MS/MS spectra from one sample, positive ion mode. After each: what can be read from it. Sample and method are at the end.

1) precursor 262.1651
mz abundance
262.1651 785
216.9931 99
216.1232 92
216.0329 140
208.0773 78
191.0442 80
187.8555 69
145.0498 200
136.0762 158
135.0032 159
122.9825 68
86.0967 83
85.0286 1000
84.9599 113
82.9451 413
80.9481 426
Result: Fragments: 145.0498 C6H9O4+, 85.0286 C4H5O2+. A weak lead: CAR 5:0;O, C12H23NO5, [M+H]+. Estimated probability 0.60. Observed at 0.4 min.

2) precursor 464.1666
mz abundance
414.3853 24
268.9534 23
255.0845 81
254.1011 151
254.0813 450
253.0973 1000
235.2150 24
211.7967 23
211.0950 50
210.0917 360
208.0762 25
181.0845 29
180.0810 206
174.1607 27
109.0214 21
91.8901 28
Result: Ion formula probably C21H26N3O9+. This ion alone may not settle the call. Estimated probability 0.74. Observed at 2.7 min.

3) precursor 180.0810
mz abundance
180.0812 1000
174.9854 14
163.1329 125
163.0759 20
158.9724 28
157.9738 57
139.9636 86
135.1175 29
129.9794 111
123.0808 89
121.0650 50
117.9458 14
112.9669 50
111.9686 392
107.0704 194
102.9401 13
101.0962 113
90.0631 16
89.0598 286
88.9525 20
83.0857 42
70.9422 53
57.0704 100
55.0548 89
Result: Ion formula C13H10N+; adduct and structure open. May be an in-source fragment. Much of the strong signal is not assigned to this ion. Observed at 2.8 min.

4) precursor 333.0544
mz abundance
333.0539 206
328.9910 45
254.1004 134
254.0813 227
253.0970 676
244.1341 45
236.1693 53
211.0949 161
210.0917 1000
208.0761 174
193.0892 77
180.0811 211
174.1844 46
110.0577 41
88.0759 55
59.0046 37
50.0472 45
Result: Mass differences fit SO3 to 253.0970. Fragment formulas: 254.0813 C15H12NO3+, 253.0970 C15H13N2O2+, 210.0917 C14H12NO+. Ion formula probably C15H13N2O5S+. Estimated probability 0.54. Observed at 3.0 min.
Candidates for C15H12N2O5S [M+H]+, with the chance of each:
- (5-oxo-6H-benzo[b][1]benzazepine-11-carbonyl)sulfamic acid, O=C1Cc2ccccc2N(C(=O)NS(=O)(=O)O)c2ccccc21, p=30%
- (11-carbamoylbenzo[b][1]benzazepin-5-yl) hydrogen sulfate, NC(=O)N1c2ccccc2C=C(OS(=O)(=O)O)c2ccccc21, p=14%
- not listed, p=56%
